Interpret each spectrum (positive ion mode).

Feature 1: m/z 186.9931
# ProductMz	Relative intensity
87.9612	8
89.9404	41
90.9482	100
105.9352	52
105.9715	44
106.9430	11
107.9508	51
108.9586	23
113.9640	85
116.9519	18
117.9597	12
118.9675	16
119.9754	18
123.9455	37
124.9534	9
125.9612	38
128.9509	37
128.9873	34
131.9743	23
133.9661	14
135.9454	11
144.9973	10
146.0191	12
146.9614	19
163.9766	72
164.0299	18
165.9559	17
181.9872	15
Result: Reads as inorganic or metal-containing ion. Confidence 0.80. tR 0.3 min.

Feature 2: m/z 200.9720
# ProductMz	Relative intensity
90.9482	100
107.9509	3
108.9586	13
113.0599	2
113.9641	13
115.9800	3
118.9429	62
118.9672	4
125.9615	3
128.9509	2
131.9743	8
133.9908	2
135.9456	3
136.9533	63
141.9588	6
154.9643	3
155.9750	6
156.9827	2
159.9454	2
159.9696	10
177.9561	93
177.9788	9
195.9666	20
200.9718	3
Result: Reads as inorganic or metal-containing ion. Confidence 0.80. tR 0.8 min.

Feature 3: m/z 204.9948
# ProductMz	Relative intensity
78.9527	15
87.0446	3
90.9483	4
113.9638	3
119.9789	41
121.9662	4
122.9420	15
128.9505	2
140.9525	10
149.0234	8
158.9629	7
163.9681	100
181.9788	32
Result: Reads as inorganic or metal-containing ion. Confidence 0.80. tR 0.4 min.

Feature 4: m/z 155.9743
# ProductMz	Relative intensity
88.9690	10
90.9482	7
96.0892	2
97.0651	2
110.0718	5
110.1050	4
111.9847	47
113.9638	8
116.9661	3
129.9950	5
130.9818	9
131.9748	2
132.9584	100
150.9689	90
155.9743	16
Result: Reads as inorganic or metal-containing ion. Confidence 0.80. tR 0.4 min.

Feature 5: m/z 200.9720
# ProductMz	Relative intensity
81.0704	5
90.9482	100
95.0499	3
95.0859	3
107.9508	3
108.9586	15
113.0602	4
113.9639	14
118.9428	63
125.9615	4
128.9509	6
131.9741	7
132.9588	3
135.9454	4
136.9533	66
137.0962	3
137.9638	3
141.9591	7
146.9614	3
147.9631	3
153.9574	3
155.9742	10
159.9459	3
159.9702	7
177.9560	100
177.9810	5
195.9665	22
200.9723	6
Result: Reads as inorganic or metal-containing ion. Confidence 0.80. tR 1.7 min.

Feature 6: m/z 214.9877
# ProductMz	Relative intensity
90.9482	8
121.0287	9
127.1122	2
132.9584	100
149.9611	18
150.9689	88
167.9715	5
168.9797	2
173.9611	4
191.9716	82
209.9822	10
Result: Reads as inorganic or metal-containing ion. Confidence 0.80. tR 0.6 min.

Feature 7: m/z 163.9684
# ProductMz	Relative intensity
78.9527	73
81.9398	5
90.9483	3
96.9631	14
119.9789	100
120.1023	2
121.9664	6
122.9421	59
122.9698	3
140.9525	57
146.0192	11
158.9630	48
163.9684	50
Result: Reads as inorganic or metal-containing ion. Confidence 0.80. tR 0.3 min.

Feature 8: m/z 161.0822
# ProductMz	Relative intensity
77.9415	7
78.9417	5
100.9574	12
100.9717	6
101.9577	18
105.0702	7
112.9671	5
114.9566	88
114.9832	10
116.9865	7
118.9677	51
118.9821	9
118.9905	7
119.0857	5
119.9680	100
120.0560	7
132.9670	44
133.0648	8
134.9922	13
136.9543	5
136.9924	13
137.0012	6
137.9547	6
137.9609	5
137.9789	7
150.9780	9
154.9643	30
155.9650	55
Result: Tentative composition C8H9N4+. Much of the strong signal is not assigned to this ion. tR 0.3 min.

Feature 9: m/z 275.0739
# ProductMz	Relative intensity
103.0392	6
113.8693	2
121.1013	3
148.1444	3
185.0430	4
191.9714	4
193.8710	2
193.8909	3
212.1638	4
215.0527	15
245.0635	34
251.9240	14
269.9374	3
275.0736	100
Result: Tentative composition C9H16NaO8+. Confidence 0.62. tR 0.5 min.
Fragment ions: 103.0392 C4H7O3+; 185.0430 C6H10NaO5+ (loss of C3H6O3); 215.0527 C7H12NaO6+ (loss of C2H4O2); 245.0635 C8H14NaO7+ (loss of CH2O); 275.0736 precursor
Possible structures for C9H16O8 [M+Na]+ (probability): acetyloxymethoxymethoxymethoxymethoxymethyl acetate, CC(=O)OCOCOCOCOCOC(C)=O, p=0.27; something else, p=0.73

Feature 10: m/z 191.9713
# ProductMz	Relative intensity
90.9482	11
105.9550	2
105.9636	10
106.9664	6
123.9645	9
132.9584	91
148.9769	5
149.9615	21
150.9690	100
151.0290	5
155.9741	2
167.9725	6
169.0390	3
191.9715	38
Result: Reads as inorganic or metal-containing ion. Confidence 0.80. tR 0.4 min.

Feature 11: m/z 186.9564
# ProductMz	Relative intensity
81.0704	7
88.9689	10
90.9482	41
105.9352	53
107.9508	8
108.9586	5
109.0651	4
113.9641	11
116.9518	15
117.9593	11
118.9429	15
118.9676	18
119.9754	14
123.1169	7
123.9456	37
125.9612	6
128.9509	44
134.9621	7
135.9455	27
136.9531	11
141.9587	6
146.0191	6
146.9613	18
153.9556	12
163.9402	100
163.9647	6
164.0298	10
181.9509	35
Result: Reads as inorganic or metal-containing ion. Confidence 0.80. tR 1.7 min.

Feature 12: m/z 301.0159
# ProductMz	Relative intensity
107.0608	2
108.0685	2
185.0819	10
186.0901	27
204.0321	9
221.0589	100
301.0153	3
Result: Losses from the precursor: SO3 to 221.0589. Candidate ion formulas, none certain: C10H10ClN4O3S+ 0.32. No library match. tR 2.3 min.

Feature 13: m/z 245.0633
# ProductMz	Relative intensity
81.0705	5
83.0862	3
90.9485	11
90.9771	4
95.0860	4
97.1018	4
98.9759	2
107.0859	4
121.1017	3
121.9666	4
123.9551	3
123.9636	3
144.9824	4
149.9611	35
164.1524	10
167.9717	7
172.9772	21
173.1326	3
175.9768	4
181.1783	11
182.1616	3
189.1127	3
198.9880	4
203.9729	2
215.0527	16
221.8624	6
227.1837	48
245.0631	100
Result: Losses from the precursor: CH2O to 215.0527. Low-mass fragments fit 107.0859 C8H11+, 81.0705 C6H9+. No formula scored well. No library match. tR 0.4 min.

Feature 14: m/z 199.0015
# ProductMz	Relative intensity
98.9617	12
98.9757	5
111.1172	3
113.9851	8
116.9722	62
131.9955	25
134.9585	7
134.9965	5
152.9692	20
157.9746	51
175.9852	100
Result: Reads as inorganic or metal-containing ion. Confidence 0.80. tR 0.3 min.

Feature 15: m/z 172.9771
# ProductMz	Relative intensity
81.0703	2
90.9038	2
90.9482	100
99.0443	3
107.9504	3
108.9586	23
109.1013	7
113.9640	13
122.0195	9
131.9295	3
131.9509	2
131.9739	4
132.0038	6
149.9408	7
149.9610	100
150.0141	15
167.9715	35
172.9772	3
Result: Reads as inorganic or metal-containing ion. Confidence 0.80. tR 1.9 min.

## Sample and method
Acquired on: Q Exactive
Run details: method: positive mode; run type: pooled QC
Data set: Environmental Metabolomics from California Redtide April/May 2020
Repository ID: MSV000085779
